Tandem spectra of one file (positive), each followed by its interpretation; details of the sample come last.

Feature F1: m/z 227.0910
**large (>25%)** 181.049 [C9H9O4+ (C2H6O lost)] / 155.070 [C8H11O3+ (C3H4O2 lost)] / 73.029 [C3H5O2+] / 140.047 [C7H8O3+•]
**small (<25%)** 209.081 [C11H13O4+ (H2O lost)] / 227.090 [C11H15O5+ precursor] / 167.070 [C9H11O3+ (C2H4O2 lost)] / 123.044 [C7H7O2+] / 182.053 / 55.018 [C3H3O+]
Call: Likely COc1cc(C(=O)CCO)cc(OC)c1O (C11H14O5, [M+H]+). Class: Organooxygen compounds. (p = 0.73). RT 142 s.
Candidates for C11H14O5 [M+H]+, with the chance of each: 73% COc1cc(C(=O)CCO)cc(OC)c1O; 27% something else

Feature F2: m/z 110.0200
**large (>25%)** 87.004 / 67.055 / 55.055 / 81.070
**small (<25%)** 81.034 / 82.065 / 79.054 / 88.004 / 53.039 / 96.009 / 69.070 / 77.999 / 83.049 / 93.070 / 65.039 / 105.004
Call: Probably not a sample metabolite as such: magnesium adduct ion, MgC2H4N3O+. This scan alone may not settle the call. (p = 0.90). RT 134 s.

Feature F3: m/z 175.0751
**large (>25%)** 175.075 [C11H11O2+ precursor] / 160.052 [C10H8O2+•] / 147.081 [C10H11O+ (CO lost)]
**small (<25%)** 129.070 [C10H9+ (CH2O2 lost)] / 91.054 [C7H7+ (C4H4O2 lost)] / 119.086 [C9H11+ (C2O2 lost)] / 151.938 / 105.070 [C8H9+ (C3H2O2 lost)] / 115.054 [C9H7+ (C2H4O2 lost)] / 117.070 [C9H9+ (C2H2O2 lost)] / 131.086 [C10H11+ (CO2 lost)] / 77.016
Call: Composition C11H11O2+; not identified further. This scan alone may not settle the call. (p = 0.98). RT 129 s.

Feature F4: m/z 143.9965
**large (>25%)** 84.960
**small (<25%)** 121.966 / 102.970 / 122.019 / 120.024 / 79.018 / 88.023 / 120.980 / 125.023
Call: Reads as inorganic or metal-containing ion. (p = 0.80). RT 145 s.

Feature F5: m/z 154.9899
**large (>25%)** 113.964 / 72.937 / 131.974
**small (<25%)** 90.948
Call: Reads as inorganic or metal-containing ion. (p = 0.80). RT 131 s.

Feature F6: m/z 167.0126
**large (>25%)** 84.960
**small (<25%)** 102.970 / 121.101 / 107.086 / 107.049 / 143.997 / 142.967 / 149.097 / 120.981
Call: Reads as inorganic or metal-containing ion. This scan alone may not settle the call. (p = 0.78). RT 139 s.

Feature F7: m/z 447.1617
**large (>25%)** 447.162 [C21H28NaO9+ precursor] / 175.036 [C8H8NaO3+] / 415.137 [C20H24NaO8+ (CH4O lost)]
**small (<25%)** 286.131
Call: Ion formula probably C21H28NaO9+. (p = 0.70). RT 127 s.

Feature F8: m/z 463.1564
**large (>25%)** 205.047 [C9H10NaO4+] / 463.157 [C21H28NaO10+ precursor]
**small (<25%)** 266.076 [C11H15NaO6+•] / 206.051
Call: [M+Na]+ of C21H28O10; best candidate, uncertain: COc1cc(C(O)C(CO)Oc2c(OC)cc(C(O)C(O)CO)cc2OC)ccc1O. (p = 0.58). RT 142 s.
Candidates for C21H28O10 [M+Na]+, with the chance of each: 58% COc1cc(C(O)C(CO)Oc2c(OC)cc(C(O)C(O)CO)cc2OC)ccc1O; 42% something else

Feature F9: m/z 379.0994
**large (>25%)** 379.100 [C16H20NaO9+ precursor] / 185.042 [C6H10NaO5+]
**small (<25%)** 217.046 / 347.110
Call: Likely formula C16H20O9 ([M+Na]+, ion C16H20NaO9+). (p = 0.84). RT 137 s.
Candidates for C16H20O9 [M+Na]+, with the chance of each: 7% Feruloyl Hexoside, COc1cc(C=CC(=O)OC2OC(CO)C(O)C(O)C2O)ccc1O; 7% COc1cc(C=CC(=O)O)ccc1OC1OC(CO)C(O)C(O)C1O; 3% C=CC1C=C2CC(OC3OC(CO)C(O)C(O)C3O)OC=C2C(=O)O1; 83% something else

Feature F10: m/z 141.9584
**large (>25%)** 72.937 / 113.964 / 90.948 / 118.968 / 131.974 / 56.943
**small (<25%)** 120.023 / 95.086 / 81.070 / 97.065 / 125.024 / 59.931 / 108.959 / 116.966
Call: Reads as inorganic or metal-containing ion. (p = 0.80). RT 127 s.

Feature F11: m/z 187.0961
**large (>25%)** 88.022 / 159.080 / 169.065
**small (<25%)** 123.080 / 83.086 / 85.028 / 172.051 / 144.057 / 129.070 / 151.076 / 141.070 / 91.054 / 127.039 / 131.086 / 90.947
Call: Precursor loses CH2O2 + H2O to 123.080. Low-mass fragments fit 127.039 C6H7O3+, 123.080 C8H11O+, 85.028 C4H5O2+, 83.086 C6H11+. No formula scored well. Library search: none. RT 128 s.

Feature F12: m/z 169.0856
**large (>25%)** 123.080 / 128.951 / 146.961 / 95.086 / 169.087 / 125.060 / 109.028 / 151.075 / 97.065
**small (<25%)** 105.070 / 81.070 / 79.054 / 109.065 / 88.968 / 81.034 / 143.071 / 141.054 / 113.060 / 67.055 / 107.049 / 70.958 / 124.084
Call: Precursor loses H2O to 151.075, CH2O2 to 123.080, CH2O2 + H2O to 105.070, C2H2O3 to 95.086. Low-mass fragments fit 151.075 C9H11O2+, 143.071 C7H11O3+, 141.054 C7H9O3+, 125.060 C7H9O2+, 123.080 C8H11O+, 113.060 C6H9O2+, 109.065 C7H9O+, 109.028 C6H5O2+, 107.049 C7H7O+, 105.070 C8H9+, 97.065 C6H9O+, 95.086 C7H11+, 81.070 C6H9+, 81.034 C5H5O+, 79.054 C6H7+, 67.055 C5H7+. No formula scored well. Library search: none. RT 144 s.

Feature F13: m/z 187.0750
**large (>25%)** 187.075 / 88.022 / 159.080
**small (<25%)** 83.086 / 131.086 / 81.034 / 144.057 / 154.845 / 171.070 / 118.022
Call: Composition C12H11O2+; not identified further. RT 127 s.

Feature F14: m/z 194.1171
**large (>25%)** 194.117 [C11H16NO2+ precursor] / 135.044 [C8H7O2+ (C3H9N lost)]
**small (<25%)** 58.066 [C3H8N+] / 133.065 [C9H9O+ (C2H7NO lost)] / 161.059 / 107.049 [C7H7O+ (C4H9NO lost)] / 105.070 [C8H9+ (C3H7NO2 lost)] / 162.063 / 134.068 / 136.047 / 135.081 [C9H11O+ (C2H5NO lost)]
Call: [M]+ of C11H16NO2; a weak lead is (4-carboxyphenyl)methyl-trimethylazanium, C[N+](C)(C)Cc1ccc(C(=O)O)cc1 or something close to it. (p = 0.51). RT 125 s.
Candidates for C11H16NO2 [M]+, with the chance of each: 46% (4-carboxyphenyl)methyl-trimethylazanium, C[N+](C)(C)Cc1ccc(C(=O)O)cc1; 6% (3-carboxyphenyl)methyl-trimethylazanium, C[N+](C)(C)Cc1cccc(C(=O)O)c1; 48% something else

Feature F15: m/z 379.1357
**large (>25%)** 185.042 [C6H10NaO5+] / 379.141 / 217.048 [C10H10NaO4+]
**small (<25%)** 347.110 [C16H20NaO7+ (CH4O lost)] / 113.840 / 300.792 / 344.247 / 376.954
Call: Ion formula probably C17H24NaO8+. (p = 0.82). RT 136 s.

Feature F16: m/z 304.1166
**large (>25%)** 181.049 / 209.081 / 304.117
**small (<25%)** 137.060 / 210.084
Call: Formula candidates: C16H18NO5+, score 0.29. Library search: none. RT 121 s.

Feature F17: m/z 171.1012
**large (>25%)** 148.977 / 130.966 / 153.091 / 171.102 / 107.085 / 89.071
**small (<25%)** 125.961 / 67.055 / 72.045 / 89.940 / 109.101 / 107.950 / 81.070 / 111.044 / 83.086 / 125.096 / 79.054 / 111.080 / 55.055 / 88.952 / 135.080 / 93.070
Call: Likely formula C9H14O3 ([M+H]+, ion C9H15O3+). Much of the strong signal is not assigned to this ion. RT 128 s.

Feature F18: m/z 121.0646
**large (>25%)** 121.065 [C8H9O+ precursor]
**small (<25%)** 84.960 / 93.070 [C7H9+ (CO lost)] / 91.054 [C7H7+ (CH2O lost)] / 79.054 [C6H7+ (C2H2O lost)] / 97.007 / 103.054 [C8H7+ (H2O lost)] / 102.970 / 53.039 [C4H5+ (C4H4O lost)] / 62.929 / 105.070 / 95.049 [C6H7O+ (C2H2 lost)] / 65.039 [C5H5+ (C3H4O lost)] / 116.966 / 94.041 / 81.034 [C5H5O+ (C3H4 lost)] / 92.058 / 56.965
Call: Composition C8H9O+; not identified further. (p = 1.00). RT 123 s.

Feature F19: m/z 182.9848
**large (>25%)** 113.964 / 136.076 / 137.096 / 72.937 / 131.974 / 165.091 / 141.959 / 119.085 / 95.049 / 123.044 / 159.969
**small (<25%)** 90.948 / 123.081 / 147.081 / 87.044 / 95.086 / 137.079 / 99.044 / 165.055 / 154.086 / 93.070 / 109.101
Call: Probably not a sample metabolite as such: iron adduct ion, FeC5H7N2O2+. This scan alone may not settle the call. (p = 0.92). RT 124 s.

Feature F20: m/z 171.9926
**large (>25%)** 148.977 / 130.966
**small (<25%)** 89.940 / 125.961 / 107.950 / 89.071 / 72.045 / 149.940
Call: Reads as inorganic or metal-containing ion. (p = 0.80). RT 141 s.

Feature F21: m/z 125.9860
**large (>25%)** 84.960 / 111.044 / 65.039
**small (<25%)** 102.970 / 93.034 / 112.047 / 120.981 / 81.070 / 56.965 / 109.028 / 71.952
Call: No formula scored well. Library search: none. RT 145 s.

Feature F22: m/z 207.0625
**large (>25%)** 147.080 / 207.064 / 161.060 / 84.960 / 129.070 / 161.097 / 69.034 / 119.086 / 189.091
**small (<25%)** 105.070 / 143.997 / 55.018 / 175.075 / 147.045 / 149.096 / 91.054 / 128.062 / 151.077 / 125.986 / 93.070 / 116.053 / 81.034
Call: Composition C9H12NaO4+; not identified further. This ion alone may not settle the call. RT 128 s.

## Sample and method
Instrument: Q Exactive
Preparation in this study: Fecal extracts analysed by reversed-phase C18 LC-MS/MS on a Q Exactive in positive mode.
Run type: medium control
Title: ONR Primary - Rat - fecal
